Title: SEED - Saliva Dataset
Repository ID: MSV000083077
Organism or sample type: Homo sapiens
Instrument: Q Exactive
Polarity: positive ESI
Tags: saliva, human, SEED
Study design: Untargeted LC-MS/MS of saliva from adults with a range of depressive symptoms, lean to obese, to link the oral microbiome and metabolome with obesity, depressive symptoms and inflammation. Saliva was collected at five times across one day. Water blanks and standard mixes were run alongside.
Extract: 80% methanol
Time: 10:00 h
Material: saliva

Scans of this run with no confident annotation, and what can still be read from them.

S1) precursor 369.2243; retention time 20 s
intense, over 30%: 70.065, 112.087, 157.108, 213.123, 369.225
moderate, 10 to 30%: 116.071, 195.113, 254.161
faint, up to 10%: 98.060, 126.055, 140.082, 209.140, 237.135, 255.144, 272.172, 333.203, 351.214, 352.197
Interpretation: Likely H-arg-pro-pro-oh sulfate salt, NC(N)=NCCCC(N)C(=O)N1CCCC1C(=O)N1CCCC1C(=O)O or a close isomer (C16H28N6O4, [M+H]+). Likely class: Polypeptides. Estimated probability 0.75.
Peak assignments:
70.065 C4H8N+
98.060 C5H8NO+
112.087 C5H10N3+
116.071 C5H10NO2+
126.055 C6H8NO2+
140.082 C6H10N3O+
157.108 C6H13N4O+
195.113 C10H15N2O2+
209.140 C10H17N4O+
213.123 C10H17N2O3+
237.135 C11H17N4O2+
254.161 C11H20N5O2+
272.172 C11H22N5O3+ (C5H7NO lost)
333.203 C16H25N6O2+ (2 H2O lost)
351.214 C16H27N6O3+ (H2O lost)
352.197 C16H26N5O4+ (NH3 lost)
369.225 C16H29N6O4+ precursor
Structure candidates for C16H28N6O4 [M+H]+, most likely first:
H-arg-pro-pro-oh sulfate salt, NC(N)=NCCCC(N)C(=O)N1CCCC1C(=O)N1CCCC1C(=O)O 0.75
something else 0.25

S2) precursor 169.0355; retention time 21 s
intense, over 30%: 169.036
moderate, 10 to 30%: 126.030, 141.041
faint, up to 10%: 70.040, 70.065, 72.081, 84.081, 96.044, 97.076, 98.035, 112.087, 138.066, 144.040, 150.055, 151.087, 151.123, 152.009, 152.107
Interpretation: [M+H]+ of C5H4N4O3; best candidate, uncertain: Uric acid, O=c1[nH]c(=O)c2[nH]c(O)nc2[nH]1. A better scan would help confirm this. Estimated probability 0.54.
Peak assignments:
98.035 C3H4N3O+ (C2HNO2 lost)
126.030 C4H4N3O2+ (HNCO lost)
141.041 C4H5N4O2+ (CO lost)
169.036 C5H5N4O3+ precursor
Structure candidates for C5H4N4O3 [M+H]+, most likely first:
Uric acid, O=c1[nH]c(=O)c2[nH]c(O)nc2[nH]1 0.54
2,4-dihydro-1H-pyrazolo[4,3-d]pyrimidine-3,5,7-trione, O=c1[nH]c(=O)c2[nH][nH]c(=O)c2[nH]1 0.03
something else 0.43

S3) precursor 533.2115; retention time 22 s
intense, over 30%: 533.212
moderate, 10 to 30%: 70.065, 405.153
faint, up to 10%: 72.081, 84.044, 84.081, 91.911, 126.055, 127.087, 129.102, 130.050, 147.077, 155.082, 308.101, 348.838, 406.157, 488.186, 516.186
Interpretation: Tentative composition C25H30N6NaO6+. Estimated probability 0.76.
Peak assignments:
70.065 C4H8N+
72.081 C4H10N+
84.044 C4H6NO+
84.081 C5H10N+
126.055 C6H8NO2+
127.087 C6H11N2O+
129.102 C6H13N2O+
130.050 C5H8NO3+
147.077 C5H11N2O3+
155.082 C7H11N2O2+
308.101 C15H15N3NaO3+
516.186 C25H27N5NaO6+ (NH3 lost)
533.212 C25H30N6NaO6+ precursor
Structure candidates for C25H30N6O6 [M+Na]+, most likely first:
CC(N)C(=O)NCC(=O)N1CCCC1C(=O)NC(Cc1ccccc1)C(=O)Nc1ccc([N+](=O)[O-])cc1 0.11
something else 0.89

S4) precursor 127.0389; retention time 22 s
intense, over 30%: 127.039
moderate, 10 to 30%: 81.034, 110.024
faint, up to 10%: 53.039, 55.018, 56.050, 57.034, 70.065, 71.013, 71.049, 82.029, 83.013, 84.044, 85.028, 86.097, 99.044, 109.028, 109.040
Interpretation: Mass differences fit H2O to 109.028, CH2O2 to 81.034. Small ions: 109.028 C6H5O2+, 99.044 C5H7O2+, 85.028 C4H5O2+, 83.013 C4H3O2+, 82.029 C4H4NO+, 81.034 C5H5O+, 71.049 C4H7O+, 57.034 C3H5O+, 55.018 C3H3O+, 53.039 C4H5+.

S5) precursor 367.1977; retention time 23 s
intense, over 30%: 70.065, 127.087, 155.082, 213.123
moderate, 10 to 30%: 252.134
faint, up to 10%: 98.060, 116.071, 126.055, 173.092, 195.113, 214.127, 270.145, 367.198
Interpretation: [M+H]+ of C17H26N4O5; a weak lead is NCC(=O)N1CCCC1C(=O)N1CCCC1C(=O)N1CCCC1C(=O)O or something close to it. Likely class: Polypeptides. Estimated probability 0.65.
Peak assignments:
70.065 C4H8N+
116.071 C5H10NO2+
126.055 C6H8NO2+
127.087 C6H11N2O+
155.082 C7H11N2O2+
173.092 C7H13N2O3+
213.123 C10H17N2O3+
252.134 C12H18N3O3+
270.145 C12H20N3O4+ (C5H7NO lost)
367.198 C17H27N4O5+ precursor
Structure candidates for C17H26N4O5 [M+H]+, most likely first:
NCC(=O)N1CCCC1C(=O)N1CCCC1C(=O)N1CCCC1C(=O)O 0.65
something else 0.35

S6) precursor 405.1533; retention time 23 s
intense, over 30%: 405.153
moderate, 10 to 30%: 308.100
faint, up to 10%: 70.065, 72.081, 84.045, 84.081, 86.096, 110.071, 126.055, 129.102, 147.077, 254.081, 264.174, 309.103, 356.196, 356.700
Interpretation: Tentative composition C17H26KN4O5+. Estimated probability 0.54.
Peak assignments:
70.065 C4H8N+
72.081 C4H10N+
84.045 C4H6NO+
84.081 C5H10N+
86.096 C5H12N+
110.071 C5H8N3+
126.055 C6H8NO2+
129.102 C6H13N2O+
147.077 C5H11N2O3+
254.081 C15H12NO3+
308.100 C12H19KN3O4+ (C5H7NO lost)
405.153 C17H26KN4O5+ precursor

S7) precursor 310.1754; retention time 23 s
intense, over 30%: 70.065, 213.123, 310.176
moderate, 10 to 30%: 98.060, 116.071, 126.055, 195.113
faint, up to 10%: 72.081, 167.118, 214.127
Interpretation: Likely Pro-Pro-Pro, O=C(O)C1CCCN1C(=O)C1CCCN1C(=O)C1CCCN1 or a close isomer (C15H23N3O4, [M+H]+). Likely class: Polypeptides. Estimated probability 0.79.
Peak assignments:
70.065 C4H8N+
98.060 C5H8NO+
116.071 C5H10NO2+
126.055 C6H8NO2+
167.118 C9H15N2O+
195.113 C10H15N2O2+
213.123 C10H17N2O3+ (C5H7NO lost)
310.176 C15H24N3O4+ precursor
Structure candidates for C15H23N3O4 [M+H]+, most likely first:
Pro-Pro-Pro, O=C(O)C1CCCN1C(=O)C1CCCN1C(=O)C1CCCN1 0.79
something else 0.21

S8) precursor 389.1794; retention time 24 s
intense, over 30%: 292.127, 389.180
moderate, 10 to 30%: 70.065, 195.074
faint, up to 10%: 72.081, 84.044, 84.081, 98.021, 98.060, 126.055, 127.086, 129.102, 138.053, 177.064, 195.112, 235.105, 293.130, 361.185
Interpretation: [M+Na]+ of C17H26N4O5; a weak lead is NCC(=O)N1CCCC1C(=O)N1CCCC1C(=O)N1CCCC1C(=O)O or something close to it. Likely class: Polypeptides. Estimated probability 0.53.
Peak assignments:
70.065 C4H8N+
84.044 C4H6NO+
84.081 C5H10N+
98.021 C2H5NNaO2+
98.060 C5H8NO+
126.055 C6H8NO2+
127.086 C6H11N2O+
129.102 C6H13N2O+
138.053 C5H9NNaO2+
177.064 C7H10N2NaO2+
195.074 C7H12N2NaO3+
195.112 C10H15N2O2+
235.105 C10H16N2NaO3+
292.127 C12H19N3NaO4+ (C5H7NO lost)
389.180 C17H26N4NaO5+ precursor
Structure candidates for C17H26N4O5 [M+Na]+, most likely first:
NCC(=O)N1CCCC1C(=O)N1CCCC1C(=O)N1CCCC1C(=O)O 0.53
something else 0.47

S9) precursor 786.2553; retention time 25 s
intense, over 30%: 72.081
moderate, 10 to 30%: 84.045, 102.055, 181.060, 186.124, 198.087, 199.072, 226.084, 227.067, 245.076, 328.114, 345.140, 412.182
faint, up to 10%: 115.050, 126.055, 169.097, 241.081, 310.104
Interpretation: Small ions: 169.097 C8H13N2O2+, 126.055 C6H8NO2+, 115.050 C4H7N2O2+, 102.055 C4H8NO2+, 84.045 C4H6NO+, 72.081 C4H10N+.

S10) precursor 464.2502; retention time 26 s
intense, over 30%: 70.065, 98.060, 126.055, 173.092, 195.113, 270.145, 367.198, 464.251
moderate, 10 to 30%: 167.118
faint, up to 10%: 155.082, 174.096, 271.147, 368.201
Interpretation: Likely O=C(O)CNC(=O)C1CCCN1C(=O)C1CCCN1C(=O)C1CCCN1C(=O)C1CCCN1 or a close isomer (C22H33N5O6, [M+H]+). Likely class: Polypeptides. Estimated probability 0.74.
Peak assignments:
70.065 C4H8N+
98.060 C5H8NO+
126.055 C6H8NO2+
167.118 C9H15N2O+
173.092 C7H13N2O3+
195.113 C10H15N2O2+
270.145 C12H20N3O4+
367.198 C17H27N4O5+ (C5H7NO lost)
464.251 C22H34N5O6+ precursor
Structure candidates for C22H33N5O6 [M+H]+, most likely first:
O=C(O)CNC(=O)C1CCCN1C(=O)C1CCCN1C(=O)C1CCCN1C(=O)C1CCCN1 0.74
something else 0.26

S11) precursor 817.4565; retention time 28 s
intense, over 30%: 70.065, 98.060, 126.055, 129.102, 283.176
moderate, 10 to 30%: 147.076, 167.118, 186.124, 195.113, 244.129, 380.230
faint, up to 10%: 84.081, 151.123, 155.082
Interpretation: Tentative composition C38H61N10O10+. Likely class: Polypeptides. Estimated probability 0.90.
Peak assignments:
70.065 C4H8N+
84.081 C5H10N+
98.060 C5H8NO+
126.055 C6H8NO2+
129.102 C6H13N2O+
147.076 C5H11N2O3+
155.082 C7H11N2O2+
167.118 C9H15N2O+
186.124 C8H16N3O2+
195.113 C10H15N2O2+
244.129 C10H18N3O4+

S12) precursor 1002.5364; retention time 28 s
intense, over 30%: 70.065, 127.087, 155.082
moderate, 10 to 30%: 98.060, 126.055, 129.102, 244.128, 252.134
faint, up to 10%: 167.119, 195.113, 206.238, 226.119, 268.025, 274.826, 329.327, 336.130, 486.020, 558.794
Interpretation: Tentative composition C45H72N13O13+. Estimated probability 0.70.
Peak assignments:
70.065 C4H8N+
98.060 C5H8NO+
126.055 C6H8NO2+
127.087 C6H11N2O+
129.102 C6H13N2O+
155.082 C7H11N2O2+
167.119 C9H15N2O+
195.113 C10H15N2O2+
226.119 C10H16N3O3+
252.134 C12H18N3O3+
329.327 C18H41N4O+

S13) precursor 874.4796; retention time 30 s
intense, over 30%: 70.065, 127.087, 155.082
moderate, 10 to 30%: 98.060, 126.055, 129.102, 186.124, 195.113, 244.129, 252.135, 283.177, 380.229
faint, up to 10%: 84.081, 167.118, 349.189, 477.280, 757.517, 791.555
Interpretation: C40H64N11O11+; most likely C40H63N11O11 as [M+H]+. No structure assigned. Likely class: Polypeptides. Estimated probability 0.86.
Peak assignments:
70.065 C4H8N+
98.060 C5H8NO+
126.055 C6H8NO2+
127.087 C6H11N2O+
129.102 C6H13N2O+
155.082 C7H11N2O2+
167.118 C9H15N2O+
186.124 C8H16N3O2+
195.113 C10H15N2O2+
244.129 C10H18N3O4+
252.135 C12H18N3O3+
283.177 C13H23N4O3+
Structure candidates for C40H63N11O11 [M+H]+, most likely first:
NCCCCC(NC(=O)CNC(=O)C1CCCN1C(=O)C1CCCN1C(=O)C1CCCN1C(=O)C1CCCN1C(=O)CN)C(=O)N1CCCC1C(=O)NC(CCC(N)=O)C(=O)O (in silico) 0.14
something else 0.86

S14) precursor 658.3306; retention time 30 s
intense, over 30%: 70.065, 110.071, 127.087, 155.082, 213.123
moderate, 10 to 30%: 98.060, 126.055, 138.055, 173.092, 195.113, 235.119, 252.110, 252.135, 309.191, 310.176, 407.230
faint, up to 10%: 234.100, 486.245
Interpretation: Small ions: 173.092 C7H13N2O3+, 155.082 C7H11N2O2+, 138.055 C7H8NO2+, 127.087 C6H11N2O+, 126.055 C6H8NO2+, 110.071 C5H8N3+, 98.060 C5H8NO+, 70.065 C4H8N+.

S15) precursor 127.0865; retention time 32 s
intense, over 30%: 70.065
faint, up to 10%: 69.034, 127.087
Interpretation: C6H11N2O+; most likely C6H10N2O as [M+H]+. No structure assigned. Estimated probability 0.71.
Peak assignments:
70.065 C4H8N+ (C2H3NO lost)
127.087 C6H11N2O+ precursor
Structure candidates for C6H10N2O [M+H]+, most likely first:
2,3,5,6,7,7a-hexahydropyrrolo[1,2-c]imidazol-1-one, O=C1NCN2CCCC12 0.07
2-amino-1-(2,5-dihydropyrrol-1-yl)ethanone, NCC(=O)N1CC=CC1 0.04
something else 0.89

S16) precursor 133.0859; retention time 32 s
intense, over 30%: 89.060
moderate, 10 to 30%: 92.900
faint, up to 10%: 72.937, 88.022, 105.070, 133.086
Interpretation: [M+H]+ of C6H12O3; a weak lead is Paraldehyde, CC1OC(C)OC(C)O1 or something close to it. Estimated probability 0.51.
Peak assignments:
89.060 C4H9O2+ (C2H4O lost)
133.086 C6H13O3+ precursor
Structure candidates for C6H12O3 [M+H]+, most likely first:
Paraldehyde, CC1OC(C)OC(C)O1 0.32
9-Crown-3, C1COCCOCCO1 0.19
something else 0.49

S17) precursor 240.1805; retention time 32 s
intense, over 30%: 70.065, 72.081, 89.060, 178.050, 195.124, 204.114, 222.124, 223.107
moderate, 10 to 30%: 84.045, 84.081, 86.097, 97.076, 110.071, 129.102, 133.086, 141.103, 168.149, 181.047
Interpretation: Ion formula C10H26NO5+; adduct and structure open. A better scan would help confirm this.

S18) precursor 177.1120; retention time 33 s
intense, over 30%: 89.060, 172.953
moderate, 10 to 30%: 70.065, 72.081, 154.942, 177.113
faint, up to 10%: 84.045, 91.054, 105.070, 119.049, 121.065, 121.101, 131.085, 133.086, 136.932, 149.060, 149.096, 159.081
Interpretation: The ion at 89.060 would be the monomer if this is a proton-bound dimer. Small ions: 133.086 C6H13O3+, 89.060 C4H9O2+, 72.081 C4H10N+, 70.065 C4H8N+.

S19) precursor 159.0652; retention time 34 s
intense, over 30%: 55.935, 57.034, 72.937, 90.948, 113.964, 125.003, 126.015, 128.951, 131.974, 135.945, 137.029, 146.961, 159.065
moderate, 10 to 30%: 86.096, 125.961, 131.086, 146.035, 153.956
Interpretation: Small ions: 57.034 C3H5O+.

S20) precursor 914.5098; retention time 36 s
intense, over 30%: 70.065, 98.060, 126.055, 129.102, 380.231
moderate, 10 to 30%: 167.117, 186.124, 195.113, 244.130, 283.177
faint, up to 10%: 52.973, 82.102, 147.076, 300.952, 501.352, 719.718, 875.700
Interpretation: Tentative composition C43H68N11O11+. Estimated probability 0.54.
Peak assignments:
70.065 C4H8N+
98.060 C5H8NO+
126.055 C6H8NO2+
129.102 C6H13N2O+
147.076 C5H11N2O3+
167.117 C9H15N2O+
186.124 C8H16N3O2+
195.113 C10H15N2O2+
283.177 C13H23N4O3+

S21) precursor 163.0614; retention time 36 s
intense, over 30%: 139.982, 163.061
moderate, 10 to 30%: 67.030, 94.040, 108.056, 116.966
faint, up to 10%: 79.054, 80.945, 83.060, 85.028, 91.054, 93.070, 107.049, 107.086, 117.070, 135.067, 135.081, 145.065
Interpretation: Tentative composition C7H7N4O+. A better scan would help confirm this.

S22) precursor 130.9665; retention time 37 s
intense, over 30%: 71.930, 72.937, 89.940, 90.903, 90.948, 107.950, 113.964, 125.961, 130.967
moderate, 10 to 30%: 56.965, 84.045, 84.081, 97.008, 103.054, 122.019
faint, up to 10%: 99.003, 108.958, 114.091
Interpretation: Likely iron adduct ion: FeC2H5NO2+. Estimated probability 0.97.

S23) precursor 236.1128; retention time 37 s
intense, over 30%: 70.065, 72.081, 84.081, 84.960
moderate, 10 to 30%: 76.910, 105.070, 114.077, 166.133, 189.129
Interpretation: C9H18NO6+; most likely C9H17NO6 as [M+H]+. No structure assigned. Estimated probability 0.70.
Peak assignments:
70.065 C4H8N+
72.081 C4H10N+
84.081 C5H10N+
105.070 C8H9+
Structure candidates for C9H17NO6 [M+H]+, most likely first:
CN(CC(CO)OC=O)CC(CO)OC=O 0.14
something else 0.86

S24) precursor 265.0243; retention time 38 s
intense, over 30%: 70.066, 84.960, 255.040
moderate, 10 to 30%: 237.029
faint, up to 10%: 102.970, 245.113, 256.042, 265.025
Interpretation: Likely calcium adduct ion: CaC7H13O8+. A better scan would help confirm this. Estimated probability 0.94.

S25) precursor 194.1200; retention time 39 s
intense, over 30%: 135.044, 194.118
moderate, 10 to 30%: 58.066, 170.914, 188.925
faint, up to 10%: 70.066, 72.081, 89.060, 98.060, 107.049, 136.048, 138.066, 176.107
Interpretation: C11H16NO2+; most likely C11H15NO2 as [M+H]+. No structure assigned. Estimated probability 0.86.
Peak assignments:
58.066 C3H8N+
70.066 C4H8N+
135.044 C8H7O2+ (C3H9N lost)
176.107 C11H14NO+ (H2O lost)
194.118 C11H16NO2+ precursor
Structure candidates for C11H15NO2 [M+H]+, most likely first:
Butyl 4-aminobenzoate, CCCCOC(=O)c1ccc(N)cc1 0.28
pentyl pyridine-4-carboxylate, CCCCCOC(=O)c1ccncc1 0.07
something else 0.65
